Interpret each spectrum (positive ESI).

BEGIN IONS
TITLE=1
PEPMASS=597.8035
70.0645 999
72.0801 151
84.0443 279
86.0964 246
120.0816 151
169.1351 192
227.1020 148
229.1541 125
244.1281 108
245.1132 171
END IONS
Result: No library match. No confident formula. Fragments with one fitting formula: 120.0816 C8H10N+, 86.0964 C5H12N+, 84.0443 C4H6NO+, 72.0801 C4H10N+, 70.0645 C4H8N+. Commonly read as 120.0816 (phenylalanine immonium), 86.0964 (leucine or isoleucine immonium), 84.0443 (glutamate or glutamine fragment), though other structures fit. Retention 10.4 min.

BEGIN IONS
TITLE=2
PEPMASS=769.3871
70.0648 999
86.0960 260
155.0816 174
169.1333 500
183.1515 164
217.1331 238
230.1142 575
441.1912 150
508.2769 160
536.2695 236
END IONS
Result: Best ion formula, uncertain: C37H53N8O10+. Retention 10.5 min.
Fragment ions: 70.0648 C4H8N+; 86.0960 C5H12N+; 155.0816 C7H11N2O2+; 169.1333 C9H17N2O+; 217.1331 C13H17N2O+; 508.2769 C24H38N5O7+

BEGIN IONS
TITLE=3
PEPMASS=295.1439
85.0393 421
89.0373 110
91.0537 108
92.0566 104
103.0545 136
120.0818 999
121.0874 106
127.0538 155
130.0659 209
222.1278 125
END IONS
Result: Ion C18H19N2O2+, likely [M+H]+ of C18H18N2O2; structure open. Retention 10.5 min.
Fragment ions: 85.0393 C3H5N2O+; 91.0537 C7H7+; 103.0545 C8H7+; 120.0818 C8H10N+; 127.0538 C10H7+; 130.0659 C9H8N+; 222.1278 C16H16N+ (loss of C2H3NO2)

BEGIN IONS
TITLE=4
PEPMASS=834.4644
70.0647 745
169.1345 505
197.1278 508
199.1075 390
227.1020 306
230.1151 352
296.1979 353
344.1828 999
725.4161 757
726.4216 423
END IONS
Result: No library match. No confident formula. Fragments with one fitting formula: 169.1345 C9H17N2O+, 70.0647 C4H8N+. Commonly read as 70.0647 (proline immonium), though other structures fit. Retention 10.6 min.

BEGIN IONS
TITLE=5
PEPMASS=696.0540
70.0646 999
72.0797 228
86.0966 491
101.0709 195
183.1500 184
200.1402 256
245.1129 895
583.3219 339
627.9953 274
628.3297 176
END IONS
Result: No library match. No confident formula. Fragments with one fitting formula: 101.0709 C4H9N2O+, 86.0966 C5H12N+, 70.0646 C4H8N+. Commonly read as 86.0966 (leucine or isoleucine immonium), 70.0646 (proline immonium), though other structures fit. Retention 10.8 min.

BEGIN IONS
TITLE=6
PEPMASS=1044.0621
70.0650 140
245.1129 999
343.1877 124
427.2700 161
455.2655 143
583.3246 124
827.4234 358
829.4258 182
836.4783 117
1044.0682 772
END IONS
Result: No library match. No confident formula. Fragments with one fitting formula: 70.0650 C4H8N+. Retention 11.1 min.

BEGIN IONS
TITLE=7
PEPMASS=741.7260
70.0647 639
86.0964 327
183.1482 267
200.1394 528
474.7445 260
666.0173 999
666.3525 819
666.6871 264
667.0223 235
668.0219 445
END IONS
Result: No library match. No confident formula. Fragments with one fitting formula: 86.0964 C5H12N+, 70.0647 C4H8N+. Commonly read as 86.0964 (leucine or isoleucine immonium), 70.0647 (proline immonium), though other structures fit. Retention 11.2 min.

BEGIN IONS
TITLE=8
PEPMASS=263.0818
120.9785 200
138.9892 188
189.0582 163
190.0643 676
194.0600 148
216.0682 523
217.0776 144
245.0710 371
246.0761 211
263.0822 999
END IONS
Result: Ion C16H11N2O2+, likely [M+H]+ of C16H10N2O2; structure open. Retention 11.2 min.

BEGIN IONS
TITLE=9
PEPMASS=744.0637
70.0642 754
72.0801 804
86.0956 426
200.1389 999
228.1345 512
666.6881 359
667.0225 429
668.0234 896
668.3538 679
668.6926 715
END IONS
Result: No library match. No confident formula. Fragments with one fitting formula: 72.0801 C4H10N+. Retention 11.2 min.

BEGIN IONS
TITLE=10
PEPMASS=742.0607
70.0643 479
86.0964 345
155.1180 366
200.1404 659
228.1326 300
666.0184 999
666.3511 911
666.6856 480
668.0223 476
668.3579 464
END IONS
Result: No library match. No confident formula. Fragments with one fitting formula: 155.1180 C8H15N2O+, 86.0964 C5H12N+. Commonly read as 86.0964 (leucine or isoleucine immonium), though other structures fit. Retention 11.2 min.

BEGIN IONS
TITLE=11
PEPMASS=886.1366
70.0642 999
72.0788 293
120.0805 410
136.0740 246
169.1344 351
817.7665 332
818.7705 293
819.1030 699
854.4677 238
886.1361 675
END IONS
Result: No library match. No confident formula. Fragments with one fitting formula: 169.1344 C9H17N2O+, 120.0805 C8H10N+. Commonly read as 120.0805 (phenylalanine immonium), though other structures fit. Retention 11.2 min.

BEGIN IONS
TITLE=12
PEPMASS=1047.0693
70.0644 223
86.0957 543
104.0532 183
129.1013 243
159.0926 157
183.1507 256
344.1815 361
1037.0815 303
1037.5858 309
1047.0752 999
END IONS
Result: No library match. No confident formula. Fragments with one fitting formula: 86.0957 C5H12N+, 70.0644 C4H8N+. Commonly read as 86.0957 (leucine or isoleucine immonium), 70.0644 (proline immonium), though other structures fit. Retention 11.2 min.

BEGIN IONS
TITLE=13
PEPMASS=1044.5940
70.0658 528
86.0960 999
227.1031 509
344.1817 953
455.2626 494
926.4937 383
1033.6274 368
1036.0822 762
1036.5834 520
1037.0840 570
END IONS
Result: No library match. No confident formula. Fragments with one fitting formula: 86.0960 C5H12N+, 70.0658 C4H8N+. Commonly read as 86.0960 (leucine or isoleucine immonium), 70.0658 (proline immonium), though other structures fit. Retention 11.2 min.

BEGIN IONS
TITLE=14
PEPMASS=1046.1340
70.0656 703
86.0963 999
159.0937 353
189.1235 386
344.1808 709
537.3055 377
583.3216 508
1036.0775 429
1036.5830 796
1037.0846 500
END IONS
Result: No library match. No confident formula. Fragments with one fitting formula: 86.0963 C5H12N+, 70.0656 C4H8N+. Commonly read as 86.0963 (leucine or isoleucine immonium), 70.0656 (proline immonium), though other structures fit. Retention 11.3 min.

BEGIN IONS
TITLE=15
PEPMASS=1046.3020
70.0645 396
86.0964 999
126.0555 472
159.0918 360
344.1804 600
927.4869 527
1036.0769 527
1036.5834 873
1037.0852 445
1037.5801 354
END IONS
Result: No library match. No confident formula. Fragments with one fitting formula: 159.0918 C10H11N2+, 126.0555 C6H8NO2+, 86.0964 C5H12N+, 70.0645 C4H8N+. Commonly read as 159.0918 (tryptophan immonium), 86.0964 (leucine or isoleucine immonium), 70.0645 (proline immonium), though other structures fit. Retention 11.3 min.

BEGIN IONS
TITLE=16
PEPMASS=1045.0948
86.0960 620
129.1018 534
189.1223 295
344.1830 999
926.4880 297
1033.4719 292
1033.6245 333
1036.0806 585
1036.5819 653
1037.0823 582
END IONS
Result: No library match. No confident formula. Fragments with one fitting formula: 86.0960 C5H12N+. Commonly read as 86.0960 (leucine or isoleucine immonium), though other structures fit. Retention 11.3 min.

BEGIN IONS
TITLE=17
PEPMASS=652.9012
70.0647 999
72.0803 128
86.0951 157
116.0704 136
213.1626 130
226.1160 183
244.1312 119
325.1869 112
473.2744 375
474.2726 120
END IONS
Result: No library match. No confident formula. Fragments with one fitting formula: 116.0704 C5H10NO2+, 72.0803 C4H10N+, 70.0647 C4H8N+. Commonly read as 70.0647 (proline immonium), though other structures fit. Retention 11.4 min.

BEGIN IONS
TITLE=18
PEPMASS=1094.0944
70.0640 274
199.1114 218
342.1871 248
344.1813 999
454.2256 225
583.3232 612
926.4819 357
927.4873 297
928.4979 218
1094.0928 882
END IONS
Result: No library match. No confident formula. Retention 11.4 min.

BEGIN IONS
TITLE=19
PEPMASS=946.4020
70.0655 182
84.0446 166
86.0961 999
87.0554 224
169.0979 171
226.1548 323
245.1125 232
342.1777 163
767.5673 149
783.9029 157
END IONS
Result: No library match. No confident formula. Fragments with one fitting formula: 87.0554 C3H7N2O+, 86.0961 C5H12N+, 84.0446 C4H6NO+, 70.0655 C4H8N+. Commonly read as 86.0961 (leucine or isoleucine immonium), 84.0446 (glutamate or glutamine fragment), 70.0655 (proline immonium), though other structures fit. Retention 11.4 min.

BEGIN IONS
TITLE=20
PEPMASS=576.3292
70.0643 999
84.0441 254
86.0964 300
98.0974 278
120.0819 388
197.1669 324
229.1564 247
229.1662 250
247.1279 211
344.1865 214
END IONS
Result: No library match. No confident formula. Fragments with one fitting formula: 86.0964 C5H12N+, 84.0441 C4H6NO+. Commonly read as 86.0964 (leucine or isoleucine immonium), 84.0441 (glutamate or glutamine fragment), though other structures fit. Retention 11.4 min.

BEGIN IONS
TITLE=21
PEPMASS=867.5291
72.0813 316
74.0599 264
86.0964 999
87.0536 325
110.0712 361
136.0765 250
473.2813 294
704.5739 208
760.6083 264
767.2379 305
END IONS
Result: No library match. No confident formula. Fragments with one fitting formula: 136.0765 C8H10NO+, 110.0712 C5H8N3+, 86.0964 C5H12N+, 74.0599 C3H8NO+, 72.0813 C4H10N+. Commonly read as 136.0765 (tyrosine immonium), 110.0712 (histidine immonium), 86.0964 (leucine or isoleucine immonium), though other structures fit. Retention 11.5 min.

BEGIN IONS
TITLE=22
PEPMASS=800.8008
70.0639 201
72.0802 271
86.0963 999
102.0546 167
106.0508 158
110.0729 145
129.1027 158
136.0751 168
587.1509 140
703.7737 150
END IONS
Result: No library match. No confident formula. Fragments with one fitting formula: 129.1027 C6H13N2O+, 102.0546 C4H8NO2+, 86.0963 C5H12N+, 72.0802 C4H10N+. Commonly read as 86.0963 (leucine or isoleucine immonium), though other structures fit. Retention 11.5 min.

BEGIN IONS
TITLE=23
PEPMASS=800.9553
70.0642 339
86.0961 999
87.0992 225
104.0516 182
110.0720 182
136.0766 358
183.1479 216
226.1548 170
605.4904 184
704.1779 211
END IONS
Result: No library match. No confident formula. Fragments with one fitting formula: 136.0766 C8H10NO+, 86.0961 C5H12N+. Commonly read as 136.0766 (tyrosine immonium), 86.0961 (leucine or isoleucine immonium), though other structures fit. Retention 11.5 min.

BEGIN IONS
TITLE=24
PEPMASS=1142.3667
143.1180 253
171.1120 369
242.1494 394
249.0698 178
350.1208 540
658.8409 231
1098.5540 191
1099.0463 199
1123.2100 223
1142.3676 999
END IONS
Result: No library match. No confident formula. Fragments with one fitting formula: 143.1180 C7H15N2O+. Retention 11.5 min.

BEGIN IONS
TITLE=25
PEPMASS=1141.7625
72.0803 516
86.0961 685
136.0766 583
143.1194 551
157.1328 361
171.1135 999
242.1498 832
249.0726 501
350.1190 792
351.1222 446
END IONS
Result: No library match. No confident formula. Fragments with one fitting formula: 86.0961 C5H12N+, 72.0803 C4H10N+. Commonly read as 86.0961 (leucine or isoleucine immonium), though other structures fit. Retention 11.5 min.

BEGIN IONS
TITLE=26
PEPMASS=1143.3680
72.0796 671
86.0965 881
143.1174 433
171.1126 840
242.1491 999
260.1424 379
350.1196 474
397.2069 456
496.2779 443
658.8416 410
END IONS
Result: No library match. No confident formula. Fragments with one fitting formula: 86.0965 C5H12N+. Commonly read as 86.0965 (leucine or isoleucine immonium), though other structures fit. Retention 11.6 min.

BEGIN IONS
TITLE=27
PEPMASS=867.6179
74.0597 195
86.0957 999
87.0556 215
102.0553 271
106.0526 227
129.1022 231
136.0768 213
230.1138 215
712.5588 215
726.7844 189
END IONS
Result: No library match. No confident formula. Fragments with one fitting formula: 102.0553 C4H8NO2+, 87.0556 C3H7N2O+, 74.0597 C3H8NO+. Retention 11.6 min.

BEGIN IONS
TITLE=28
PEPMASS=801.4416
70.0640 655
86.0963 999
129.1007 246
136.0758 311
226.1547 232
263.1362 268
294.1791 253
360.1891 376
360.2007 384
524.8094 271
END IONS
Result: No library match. No confident formula. Fragments with one fitting formula: 136.0758 C8H10NO+, 86.0963 C5H12N+. Commonly read as 136.0758 (tyrosine immonium), 86.0963 (leucine or isoleucine immonium), though other structures fit. Retention 11.7 min.

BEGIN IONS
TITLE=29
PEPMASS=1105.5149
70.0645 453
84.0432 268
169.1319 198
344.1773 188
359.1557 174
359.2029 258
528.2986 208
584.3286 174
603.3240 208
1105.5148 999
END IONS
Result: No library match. No confident formula. Fragments with one fitting formula: 70.0645 C4H8N+. Commonly read as 70.0645 (proline immonium), though other structures fit. Retention 11.8 min.

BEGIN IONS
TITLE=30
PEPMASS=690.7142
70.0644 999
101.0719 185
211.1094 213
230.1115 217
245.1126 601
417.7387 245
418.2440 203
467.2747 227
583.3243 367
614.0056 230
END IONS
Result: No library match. No confident formula. Fragments with one fitting formula: 70.0644 C4H8N+. Commonly read as 70.0644 (proline immonium), though other structures fit. Retention 11.8 min.

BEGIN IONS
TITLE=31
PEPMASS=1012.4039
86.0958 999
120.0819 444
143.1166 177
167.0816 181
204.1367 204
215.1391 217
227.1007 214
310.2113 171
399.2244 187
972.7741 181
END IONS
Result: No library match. No confident formula. Fragments with one fitting formula: 167.0816 C8H11N2O2+, 86.0958 C5H12N+. Commonly read as 86.0958 (leucine or isoleucine immonium), though other structures fit. Retention 11.9 min.

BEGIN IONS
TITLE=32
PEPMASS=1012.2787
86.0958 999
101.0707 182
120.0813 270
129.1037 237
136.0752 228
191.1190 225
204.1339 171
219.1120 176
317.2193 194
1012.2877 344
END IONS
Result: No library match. No confident formula. Fragments with one fitting formula: 120.0813 C8H10N+, 101.0707 C4H9N2O+, 86.0958 C5H12N+. Commonly read as 120.0813 (phenylalanine immonium), 86.0958 (leucine or isoleucine immonium), though other structures fit. Retention 11.9 min.

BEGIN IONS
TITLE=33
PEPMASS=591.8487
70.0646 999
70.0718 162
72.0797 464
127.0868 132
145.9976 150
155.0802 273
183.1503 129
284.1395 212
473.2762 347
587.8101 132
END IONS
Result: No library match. No confident formula. Fragments with one fitting formula: 127.0868 C6H11N2O+, 70.0646 C4H8N+. Commonly read as 70.0646 (proline immonium), though other structures fit. Retention 12.0 min.

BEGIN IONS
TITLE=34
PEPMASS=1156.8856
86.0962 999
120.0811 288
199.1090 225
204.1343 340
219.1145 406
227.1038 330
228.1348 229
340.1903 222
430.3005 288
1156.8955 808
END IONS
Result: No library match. No confident formula. Fragments with one fitting formula: 120.0811 C8H10N+, 86.0962 C5H12N+. Commonly read as 120.0811 (phenylalanine immonium), 86.0962 (leucine or isoleucine immonium), though other structures fit. Retention 12.0 min.

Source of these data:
Sample origin: Pseudomonas aeruginosa
Acquired on: timsTOF Pro
Medium: LB medium
Strain: isolate Psae1439
Material: bacterial cell pellet
Extract: methanol
Time: grown to OD600 about 2
Method: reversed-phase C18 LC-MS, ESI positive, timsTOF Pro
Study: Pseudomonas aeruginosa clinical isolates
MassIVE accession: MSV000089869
